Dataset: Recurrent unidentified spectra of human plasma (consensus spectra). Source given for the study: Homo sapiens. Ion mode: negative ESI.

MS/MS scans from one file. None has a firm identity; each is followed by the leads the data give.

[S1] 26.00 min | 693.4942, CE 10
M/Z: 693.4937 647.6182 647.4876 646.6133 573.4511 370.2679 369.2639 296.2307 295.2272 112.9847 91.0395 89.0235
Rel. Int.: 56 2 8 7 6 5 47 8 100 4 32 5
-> Best ion formula, uncertain: C40H69O9-. (p = 0.74).
Annotated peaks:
89.0235: C3H5O3-
91.0395: C3H7O3-
295.2272: C18H31O3-
369.2639: C21H37O5-
573.4511: C36H61O5- loss of C4H8O4
647.4876: C39H67O7- loss of CH2O2
693.4937: C40H69O9- precursor

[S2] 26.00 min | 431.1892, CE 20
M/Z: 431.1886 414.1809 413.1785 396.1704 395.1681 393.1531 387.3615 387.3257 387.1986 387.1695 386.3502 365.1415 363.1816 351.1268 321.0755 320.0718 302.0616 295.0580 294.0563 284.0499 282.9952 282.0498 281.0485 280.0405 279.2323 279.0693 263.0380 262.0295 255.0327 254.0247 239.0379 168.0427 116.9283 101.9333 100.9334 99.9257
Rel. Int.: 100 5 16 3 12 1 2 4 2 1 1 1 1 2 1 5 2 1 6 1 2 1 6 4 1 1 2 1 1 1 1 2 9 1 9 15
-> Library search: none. No formula scored well. Losses from the precursor: H2O to 413.1785, 2 H2O to 395.1681.

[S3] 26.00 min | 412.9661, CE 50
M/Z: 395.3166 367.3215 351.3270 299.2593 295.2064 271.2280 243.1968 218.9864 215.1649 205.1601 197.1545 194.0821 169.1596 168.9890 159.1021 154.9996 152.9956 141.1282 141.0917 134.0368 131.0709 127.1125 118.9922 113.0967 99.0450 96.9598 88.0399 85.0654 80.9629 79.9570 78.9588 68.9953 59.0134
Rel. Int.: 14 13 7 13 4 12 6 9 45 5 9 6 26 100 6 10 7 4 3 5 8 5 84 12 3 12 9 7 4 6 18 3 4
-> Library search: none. No formula scored well. Fragments with one fitting formula: 169.1596 C11H21O-, 159.1021 C8H15O3-, 131.0709 C6H11O3-, 113.0967 C7H13O-, 88.0399 C3H6NO2-.

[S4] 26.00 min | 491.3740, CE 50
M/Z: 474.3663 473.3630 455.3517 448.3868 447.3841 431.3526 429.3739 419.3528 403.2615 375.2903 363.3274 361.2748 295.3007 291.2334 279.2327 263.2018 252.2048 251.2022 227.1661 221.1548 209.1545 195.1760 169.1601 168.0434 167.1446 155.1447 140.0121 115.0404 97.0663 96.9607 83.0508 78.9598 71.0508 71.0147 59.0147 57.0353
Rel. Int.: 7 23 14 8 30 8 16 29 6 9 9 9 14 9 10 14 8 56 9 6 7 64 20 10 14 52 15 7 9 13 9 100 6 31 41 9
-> Likely formula C30H52O5 ([M-H]-, ion C30H51O5-). (p = 0.92).
Annotated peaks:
57.0353: C3H5O-
59.0147: C2H3O2-
71.0147: C3H3O2-
71.0508: C4H7O-
83.0508: C5H7O-
97.0663: C6H9O-
115.0404: C5H7O3-
140.0121: C6H4O4-•
155.1447: C10H19O-
167.1446: C11H19O-
169.1601: C11H21O-
195.1760: C13H23O-
209.1545: C13H21O2-
221.1548: C14H21O2-
251.2022: C16H27O2-
263.2018: C17H27O2-
279.2327: C18H31O2-
291.2334: C19H31O2-
295.3007: C20H39O- loss of C10H12O4
361.2748: C23H37O3- loss of C7H14O2
363.3274: C24H43O2- loss of C6H8O3
375.2903: C24H39O3- loss of C6H12O2
419.3528: C27H47O3- loss of C3H4O2
429.3739: C29H49O2- loss of CH2O3
431.3526: C28H47O3- loss of C2H4O2
447.3841: C29H51O3- loss of CO2
455.3517: C30H47O3- loss of 2 H2O
473.3630: C30H49O4- loss of H2O

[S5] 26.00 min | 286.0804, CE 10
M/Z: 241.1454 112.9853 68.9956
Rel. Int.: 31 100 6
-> Likely formula C10H11N3 ([M+CF3COO]-, ion C12H11F3N3O2-). This ion alone may not settle the call. (p = 0.88).
Annotated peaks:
68.9956: CF3-
112.9853: C2F3O2- loss of C10H11N3

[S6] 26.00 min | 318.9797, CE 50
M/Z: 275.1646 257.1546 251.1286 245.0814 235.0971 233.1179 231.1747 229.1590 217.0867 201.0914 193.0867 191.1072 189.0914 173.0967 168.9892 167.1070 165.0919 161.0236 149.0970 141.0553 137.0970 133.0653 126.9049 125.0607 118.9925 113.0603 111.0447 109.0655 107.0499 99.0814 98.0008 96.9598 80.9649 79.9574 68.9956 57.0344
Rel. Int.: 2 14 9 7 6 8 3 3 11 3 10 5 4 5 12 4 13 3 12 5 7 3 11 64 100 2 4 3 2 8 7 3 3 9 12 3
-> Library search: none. No formula scored well. Fragments with one fitting formula: 99.0814 C6H11O-.

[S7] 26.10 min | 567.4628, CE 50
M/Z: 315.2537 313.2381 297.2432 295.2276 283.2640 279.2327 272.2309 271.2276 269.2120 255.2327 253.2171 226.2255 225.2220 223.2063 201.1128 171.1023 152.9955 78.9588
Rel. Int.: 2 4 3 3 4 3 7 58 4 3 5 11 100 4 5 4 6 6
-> Likely formula C34H64O6 ([M-H]-, ion C34H63O6-). This scan alone may not settle the call. (p = 0.88).
Annotated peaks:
201.1128: C10H17O4-
223.2063: C15H27O-
225.2220: C15H29O-
253.2171: C16H29O2-
271.2276: C16H31O3-
313.2381: C18H33O4-

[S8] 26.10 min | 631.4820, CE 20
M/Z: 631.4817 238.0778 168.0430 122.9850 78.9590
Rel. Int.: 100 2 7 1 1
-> Likely formula C34H69N2O6P ([M-H]-, ion C34H68N2O6P-). Likely class: Sphingolipids. (p = 0.82).
Annotated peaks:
78.9590: O3P-
122.9850: C2H4O4P-
168.0430: C4H11NO4P-
631.4817: C34H68N2O6P- precursor

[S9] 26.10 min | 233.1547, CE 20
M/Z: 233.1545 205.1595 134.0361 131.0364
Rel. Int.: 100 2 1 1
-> Likely formula C15H22O2 ([M-H]-, ion C15H21O2-).

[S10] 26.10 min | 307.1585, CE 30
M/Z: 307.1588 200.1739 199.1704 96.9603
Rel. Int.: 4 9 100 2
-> Tentatively 2-dodecanoyloxyethanesulfonic acid, CCCCCCCCCCCC(=O)OCCS(=O)(=O)O or a related isomer (C14H28O5S, [M-H]-). (p = 0.51).
Chance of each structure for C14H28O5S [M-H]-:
0.51 2-dodecanoyloxyethanesulfonic acid, CCCCCCCCCCCC(=O)OCCS(=O)(=O)O
0.49 not listed
Annotated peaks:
199.1704: C12H23O2- loss of C2H4O3S
307.1588: C14H27O5S- precursor

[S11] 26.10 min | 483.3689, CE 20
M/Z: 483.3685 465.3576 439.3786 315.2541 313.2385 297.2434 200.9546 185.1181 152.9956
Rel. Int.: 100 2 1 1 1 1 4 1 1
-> Likely formula C28H52O6 ([M-H]-, ion C28H51O6-). (p = 0.88).
Annotated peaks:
185.1181: C10H17O3-
297.2434: C18H33O3- loss of C10H18O3
313.2385: C18H33O4- loss of C10H18O2
315.2541: C18H35O4- loss of C10H16O2
439.3786: C27H51O4- loss of CO2
465.3576: C28H49O5- loss of H2O
483.3685: C28H51O6- precursor

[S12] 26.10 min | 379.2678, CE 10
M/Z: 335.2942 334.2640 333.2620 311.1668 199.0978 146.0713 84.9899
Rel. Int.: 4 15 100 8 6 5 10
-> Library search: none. Formula candidates: C23H39O2S- 0.09. Losses from the precursor: CH2O2 to 333.2620.

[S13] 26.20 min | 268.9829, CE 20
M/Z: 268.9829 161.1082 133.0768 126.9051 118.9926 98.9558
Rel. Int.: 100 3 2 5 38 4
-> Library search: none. No formula scored well.

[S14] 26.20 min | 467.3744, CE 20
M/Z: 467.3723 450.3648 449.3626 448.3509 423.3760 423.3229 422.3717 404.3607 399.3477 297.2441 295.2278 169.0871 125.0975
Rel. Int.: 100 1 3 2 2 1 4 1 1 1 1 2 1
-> Best ion formula, uncertain: C28H51O5-.

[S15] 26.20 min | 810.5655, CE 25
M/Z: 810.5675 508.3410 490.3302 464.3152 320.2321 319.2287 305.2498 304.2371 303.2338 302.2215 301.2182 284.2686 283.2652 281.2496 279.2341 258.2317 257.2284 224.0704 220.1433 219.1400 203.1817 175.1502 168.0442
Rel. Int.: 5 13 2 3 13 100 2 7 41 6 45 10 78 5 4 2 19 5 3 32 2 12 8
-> Likely the lipid PE 40:4;O (C45H82NO9P, [M-H]-). (p = 0.74).
Annotated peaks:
224.0704: C14H10NO2-
508.3410: C25H51NO7P-
810.5675: C45H81NO9P- precursor

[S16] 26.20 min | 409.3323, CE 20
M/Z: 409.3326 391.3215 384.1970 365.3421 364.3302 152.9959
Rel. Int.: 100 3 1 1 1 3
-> The ion is C25H45O4-.
